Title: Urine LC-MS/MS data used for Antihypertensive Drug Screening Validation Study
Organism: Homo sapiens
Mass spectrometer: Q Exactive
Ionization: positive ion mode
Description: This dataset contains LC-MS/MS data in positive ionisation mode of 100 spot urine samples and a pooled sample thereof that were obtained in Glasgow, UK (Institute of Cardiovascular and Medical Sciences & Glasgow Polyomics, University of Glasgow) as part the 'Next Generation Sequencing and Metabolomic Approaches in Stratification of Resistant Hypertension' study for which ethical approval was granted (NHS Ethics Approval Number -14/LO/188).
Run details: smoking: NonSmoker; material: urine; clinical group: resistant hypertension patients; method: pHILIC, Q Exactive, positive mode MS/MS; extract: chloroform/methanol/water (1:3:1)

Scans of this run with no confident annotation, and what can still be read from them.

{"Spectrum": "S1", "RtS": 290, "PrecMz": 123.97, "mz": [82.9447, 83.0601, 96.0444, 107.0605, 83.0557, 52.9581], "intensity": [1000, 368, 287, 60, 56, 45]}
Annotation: Unknown.

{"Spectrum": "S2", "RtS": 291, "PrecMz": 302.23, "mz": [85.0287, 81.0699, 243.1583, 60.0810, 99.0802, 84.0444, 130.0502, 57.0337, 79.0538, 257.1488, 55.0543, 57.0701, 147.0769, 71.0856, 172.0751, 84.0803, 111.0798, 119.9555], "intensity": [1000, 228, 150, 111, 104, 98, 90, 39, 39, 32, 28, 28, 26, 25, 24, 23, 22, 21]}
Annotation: Small ions: 99.0802 C6H11O+, 85.0287 C4H5O2+, 84.0444 C4H6NO+, 81.0699 C6H9+, 60.0810 C3H10N+.

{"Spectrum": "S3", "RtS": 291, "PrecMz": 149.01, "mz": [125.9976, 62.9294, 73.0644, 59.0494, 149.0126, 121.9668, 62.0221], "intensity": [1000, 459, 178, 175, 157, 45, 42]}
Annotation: No annotation.

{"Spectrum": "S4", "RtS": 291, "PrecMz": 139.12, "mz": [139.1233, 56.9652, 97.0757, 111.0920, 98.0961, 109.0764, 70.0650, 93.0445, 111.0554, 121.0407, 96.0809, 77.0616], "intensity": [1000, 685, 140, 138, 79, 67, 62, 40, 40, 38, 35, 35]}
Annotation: Not annotated.

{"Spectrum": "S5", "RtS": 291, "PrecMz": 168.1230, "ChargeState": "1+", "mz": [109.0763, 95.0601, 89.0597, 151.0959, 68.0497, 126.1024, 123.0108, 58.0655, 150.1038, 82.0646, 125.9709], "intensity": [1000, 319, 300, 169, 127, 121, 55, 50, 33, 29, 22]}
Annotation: Small ions: 126.1024 C6H12N3+, 109.0763 C6H9N2+, 95.0601 C5H7N2+.

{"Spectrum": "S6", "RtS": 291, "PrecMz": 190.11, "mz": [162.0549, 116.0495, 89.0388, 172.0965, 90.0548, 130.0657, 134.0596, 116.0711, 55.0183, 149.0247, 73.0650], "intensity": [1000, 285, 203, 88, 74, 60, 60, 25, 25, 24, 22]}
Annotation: Small ions: 134.0596 C8H8NO+, 116.0495 C8H6N+.

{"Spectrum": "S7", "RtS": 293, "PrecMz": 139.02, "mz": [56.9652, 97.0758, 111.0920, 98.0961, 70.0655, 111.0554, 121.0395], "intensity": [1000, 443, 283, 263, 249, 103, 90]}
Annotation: Unknown.

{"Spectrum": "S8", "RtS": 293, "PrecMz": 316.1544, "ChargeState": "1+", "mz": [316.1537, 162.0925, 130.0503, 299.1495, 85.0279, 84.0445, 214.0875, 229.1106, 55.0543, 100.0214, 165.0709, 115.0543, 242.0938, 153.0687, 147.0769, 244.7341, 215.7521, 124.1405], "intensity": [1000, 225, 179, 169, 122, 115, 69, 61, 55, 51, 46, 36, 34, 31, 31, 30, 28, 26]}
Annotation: Small ions: 130.0503 C5H8NO3+, 115.0543 C9H7+, 84.0445 C4H6NO+, 55.0543 C4H7+.

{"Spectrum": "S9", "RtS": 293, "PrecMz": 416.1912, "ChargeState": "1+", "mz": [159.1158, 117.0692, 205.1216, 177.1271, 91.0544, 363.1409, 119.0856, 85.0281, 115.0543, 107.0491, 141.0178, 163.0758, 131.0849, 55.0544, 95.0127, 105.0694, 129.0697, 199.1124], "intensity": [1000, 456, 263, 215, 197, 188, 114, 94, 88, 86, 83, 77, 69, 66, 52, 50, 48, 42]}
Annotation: Small ions: 119.0856 C9H11+, 115.0543 C9H7+, 107.0491 C7H7O+, 95.0127 C5H3O2+, 91.0544 C7H7+, 85.0281 C4H5O2+, 55.0544 C4H7+.

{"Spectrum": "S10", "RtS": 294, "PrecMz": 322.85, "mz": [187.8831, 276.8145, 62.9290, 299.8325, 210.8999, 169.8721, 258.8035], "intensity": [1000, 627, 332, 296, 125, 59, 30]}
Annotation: Likely inorganic or metal-containing ion. Estimated probability 0.80.

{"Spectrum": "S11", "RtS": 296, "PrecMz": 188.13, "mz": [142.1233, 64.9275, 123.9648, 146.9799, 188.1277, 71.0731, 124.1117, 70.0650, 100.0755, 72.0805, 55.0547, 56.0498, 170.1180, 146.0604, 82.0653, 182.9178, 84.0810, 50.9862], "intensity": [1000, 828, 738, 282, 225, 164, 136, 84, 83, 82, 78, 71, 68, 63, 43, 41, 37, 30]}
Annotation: Small ions: 124.1117 C8H14N+, 56.0498 C3H6N+.

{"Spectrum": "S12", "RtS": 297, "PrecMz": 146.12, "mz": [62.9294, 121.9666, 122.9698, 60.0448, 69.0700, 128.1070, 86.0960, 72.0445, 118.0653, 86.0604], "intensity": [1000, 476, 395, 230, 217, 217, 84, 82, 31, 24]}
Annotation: Unknown.

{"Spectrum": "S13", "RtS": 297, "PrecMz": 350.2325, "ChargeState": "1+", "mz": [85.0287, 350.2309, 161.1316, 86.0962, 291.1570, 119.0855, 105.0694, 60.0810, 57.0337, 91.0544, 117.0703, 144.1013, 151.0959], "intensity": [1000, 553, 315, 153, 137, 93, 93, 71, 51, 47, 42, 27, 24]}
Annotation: Small ions: 119.0855 C9H11+, 105.0694 C8H9+, 86.0962 C5H12N+, 85.0287 C4H5O2+, 60.0810 C3H10N+, 57.0337 C3H5O+.

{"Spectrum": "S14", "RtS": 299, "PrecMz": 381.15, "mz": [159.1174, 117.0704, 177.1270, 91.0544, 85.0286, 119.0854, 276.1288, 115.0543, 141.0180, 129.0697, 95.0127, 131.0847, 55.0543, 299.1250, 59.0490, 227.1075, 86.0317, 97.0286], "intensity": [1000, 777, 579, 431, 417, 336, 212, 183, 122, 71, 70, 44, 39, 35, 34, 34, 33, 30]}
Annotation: Small ions: 141.0180 C6H5O4+, 129.0697 C10H9+, 119.0854 C9H11+, 115.0543 C9H7+, 95.0127 C5H3O2+, 91.0544 C7H7+, 85.0286 C4H5O2+.

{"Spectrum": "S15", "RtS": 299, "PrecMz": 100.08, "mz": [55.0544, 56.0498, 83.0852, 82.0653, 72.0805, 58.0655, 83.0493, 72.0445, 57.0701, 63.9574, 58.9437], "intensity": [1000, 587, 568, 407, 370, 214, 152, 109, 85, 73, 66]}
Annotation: No confident match or formula.

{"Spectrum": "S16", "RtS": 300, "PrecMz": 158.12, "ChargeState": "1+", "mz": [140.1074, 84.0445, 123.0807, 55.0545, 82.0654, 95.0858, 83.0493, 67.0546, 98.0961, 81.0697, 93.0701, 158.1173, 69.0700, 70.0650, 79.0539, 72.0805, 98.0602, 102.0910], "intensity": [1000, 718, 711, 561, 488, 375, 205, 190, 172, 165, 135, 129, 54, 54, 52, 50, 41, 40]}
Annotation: Unknown.

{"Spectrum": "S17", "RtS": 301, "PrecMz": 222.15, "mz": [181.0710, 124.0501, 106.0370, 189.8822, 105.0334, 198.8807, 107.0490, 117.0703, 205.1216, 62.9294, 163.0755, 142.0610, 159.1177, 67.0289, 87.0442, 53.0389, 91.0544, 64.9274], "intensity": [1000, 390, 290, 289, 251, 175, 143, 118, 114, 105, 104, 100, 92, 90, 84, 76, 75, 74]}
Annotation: Small ions: 117.0703 C9H9+, 107.0490 C7H7O+, 91.0544 C7H7+, 87.0442 C4H7O2+, 53.0389 C4H5+.

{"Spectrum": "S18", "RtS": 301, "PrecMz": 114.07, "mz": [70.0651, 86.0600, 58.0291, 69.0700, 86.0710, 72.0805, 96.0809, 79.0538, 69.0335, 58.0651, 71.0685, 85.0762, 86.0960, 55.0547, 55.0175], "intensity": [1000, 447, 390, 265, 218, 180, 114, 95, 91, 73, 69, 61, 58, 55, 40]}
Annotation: Not annotated.

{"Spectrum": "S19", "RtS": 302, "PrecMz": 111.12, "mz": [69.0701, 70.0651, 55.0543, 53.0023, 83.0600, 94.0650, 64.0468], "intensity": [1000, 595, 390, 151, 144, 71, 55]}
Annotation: No annotation.

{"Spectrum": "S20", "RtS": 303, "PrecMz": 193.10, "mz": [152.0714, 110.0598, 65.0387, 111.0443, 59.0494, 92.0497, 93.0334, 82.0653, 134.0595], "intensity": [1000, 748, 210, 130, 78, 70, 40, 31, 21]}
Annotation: Small ions: 65.0387 C5H5+, 59.0494 C3H7O+.

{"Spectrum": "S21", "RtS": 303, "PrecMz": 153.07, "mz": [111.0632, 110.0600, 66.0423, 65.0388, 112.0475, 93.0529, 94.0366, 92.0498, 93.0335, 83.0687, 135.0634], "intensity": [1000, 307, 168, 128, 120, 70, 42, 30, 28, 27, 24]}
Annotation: Unknown.

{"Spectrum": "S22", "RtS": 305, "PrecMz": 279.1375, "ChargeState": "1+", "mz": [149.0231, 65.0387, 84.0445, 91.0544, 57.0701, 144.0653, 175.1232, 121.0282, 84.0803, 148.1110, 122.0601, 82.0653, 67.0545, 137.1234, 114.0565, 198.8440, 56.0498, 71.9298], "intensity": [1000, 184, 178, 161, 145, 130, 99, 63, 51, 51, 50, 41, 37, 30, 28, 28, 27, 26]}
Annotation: Small ions: 144.0653 C6H10NO3+, 91.0544 C7H7+, 84.0803 C5H10N+, 84.0445 C4H6NO+, 65.0387 C5H5+, 57.0701 C4H9+.

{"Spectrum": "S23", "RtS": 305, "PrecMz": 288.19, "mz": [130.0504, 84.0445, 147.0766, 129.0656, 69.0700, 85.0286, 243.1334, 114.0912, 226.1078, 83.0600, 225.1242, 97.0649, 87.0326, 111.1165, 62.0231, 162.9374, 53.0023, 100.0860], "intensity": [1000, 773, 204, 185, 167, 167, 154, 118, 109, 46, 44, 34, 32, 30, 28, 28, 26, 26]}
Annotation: Small ions: 129.0656 C5H9N2O2+, 114.0912 C6H12NO+, 85.0286 C4H5O2+, 84.0445 C4H6NO+, 69.0700 C5H9+.

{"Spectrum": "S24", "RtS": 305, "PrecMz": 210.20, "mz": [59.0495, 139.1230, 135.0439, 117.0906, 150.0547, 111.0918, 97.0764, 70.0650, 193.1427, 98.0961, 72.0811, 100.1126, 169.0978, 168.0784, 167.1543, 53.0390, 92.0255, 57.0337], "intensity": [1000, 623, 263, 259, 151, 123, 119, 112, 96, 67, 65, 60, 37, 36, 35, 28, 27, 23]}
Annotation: Unassigned.

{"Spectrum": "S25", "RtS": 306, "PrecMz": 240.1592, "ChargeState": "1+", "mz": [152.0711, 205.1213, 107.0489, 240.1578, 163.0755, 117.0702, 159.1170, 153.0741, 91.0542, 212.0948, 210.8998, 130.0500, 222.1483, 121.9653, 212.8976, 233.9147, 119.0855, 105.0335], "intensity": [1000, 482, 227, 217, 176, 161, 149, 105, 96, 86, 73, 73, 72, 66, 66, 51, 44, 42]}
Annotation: Small ions: 130.0500 C5H8NO3+, 107.0489 C7H7O+, 91.0542 C7H7+.
